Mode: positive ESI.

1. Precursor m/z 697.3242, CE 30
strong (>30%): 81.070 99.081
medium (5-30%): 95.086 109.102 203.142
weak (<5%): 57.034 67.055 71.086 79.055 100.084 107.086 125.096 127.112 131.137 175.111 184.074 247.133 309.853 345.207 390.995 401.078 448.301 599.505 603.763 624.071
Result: Fragments with one fitting formula: 109.102 C8H13+, 99.081 C6H11O+, 95.086 C7H11+, 81.070 C6H9+. tR 11.8 min.

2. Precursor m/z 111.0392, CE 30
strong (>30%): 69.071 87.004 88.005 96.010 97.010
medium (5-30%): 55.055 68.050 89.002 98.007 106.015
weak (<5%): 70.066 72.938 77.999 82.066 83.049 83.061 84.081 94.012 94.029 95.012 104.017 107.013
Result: Unassigned. The spectrum may be mixed. tR 11.8 min.

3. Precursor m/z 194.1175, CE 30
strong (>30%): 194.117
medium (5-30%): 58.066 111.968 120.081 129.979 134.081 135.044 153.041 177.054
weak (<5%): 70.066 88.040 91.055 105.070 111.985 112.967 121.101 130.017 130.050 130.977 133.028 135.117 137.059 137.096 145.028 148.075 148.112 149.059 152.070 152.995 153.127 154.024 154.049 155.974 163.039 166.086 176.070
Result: Ion formula probably C11H16NO2+. tR 11.8 min.

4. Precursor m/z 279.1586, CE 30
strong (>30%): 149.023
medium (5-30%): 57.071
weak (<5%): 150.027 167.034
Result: Tentatively Dibutyl phthalate, CCCCOC(=O)c1ccccc1C(=O)OCCCC or a related isomer (C16H22O4, [M+H]+). Class: Benzene and substituted derivatives. tR 11.8 min.
Assigned peaks: 57.071 C4H9+ | 149.023 C8H5O3+ loss of C8H18O
Possible structures for C16H22O4 [M+H]+ (probability): Dibutyl phthalate, CCCCOC(=O)c1ccccc1C(=O)OCCCC, p=0.55 | Diisobutyl phthalate, CC(C)COC(=O)c1ccccc1C(=O)OCC(C)C, p=0.11 | not listed, p=0.34

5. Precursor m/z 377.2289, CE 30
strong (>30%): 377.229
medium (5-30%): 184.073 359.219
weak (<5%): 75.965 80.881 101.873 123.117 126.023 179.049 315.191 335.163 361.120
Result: Neutral losses: H2O to 359.219. Fragments with one fitting formula: 123.117 C9H15+. Ranked ion formulas (unconfirmed): C20H34NaO5+ (score 0.10, explains 49%). tR 11.9 min.

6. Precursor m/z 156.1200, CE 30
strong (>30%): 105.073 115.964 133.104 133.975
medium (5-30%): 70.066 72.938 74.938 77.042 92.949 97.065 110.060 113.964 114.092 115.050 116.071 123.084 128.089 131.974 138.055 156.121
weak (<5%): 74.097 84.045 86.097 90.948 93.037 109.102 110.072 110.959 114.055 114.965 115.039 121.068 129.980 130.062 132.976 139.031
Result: No annotation. The spectrum may be mixed. tR 11.9 min.

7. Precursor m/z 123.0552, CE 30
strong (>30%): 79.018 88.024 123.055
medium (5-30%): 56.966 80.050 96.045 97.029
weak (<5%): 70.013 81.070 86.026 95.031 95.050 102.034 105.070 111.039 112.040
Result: Likely formula C6H6N2O ([M+H]+, ion C6H7N2O+). tR 11.9 min.

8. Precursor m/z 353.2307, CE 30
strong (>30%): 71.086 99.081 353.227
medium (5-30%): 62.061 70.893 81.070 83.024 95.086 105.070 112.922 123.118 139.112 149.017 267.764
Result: Fragments with one fitting formula: 139.112 C9H15O+, 105.070 C8H9+, 99.081 C6H11O+, 95.086 C7H11+, 83.024 C3H3N2O+, 81.070 C6H9+, 71.086 C5H11+, 62.061 C2H8NO+. tR 11.9 min.

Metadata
Source: Mus musculus
MS platform: Thermo Q Exactive Orbitrap
Study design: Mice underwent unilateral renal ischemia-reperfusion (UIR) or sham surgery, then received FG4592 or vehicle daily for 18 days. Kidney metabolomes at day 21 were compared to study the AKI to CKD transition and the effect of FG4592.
This injection: method: positive mode; material: kidney; strain: C57BL/6; treatment: unilateral ischemia-reperfusion (UIR); time: day 21 after surgery
Data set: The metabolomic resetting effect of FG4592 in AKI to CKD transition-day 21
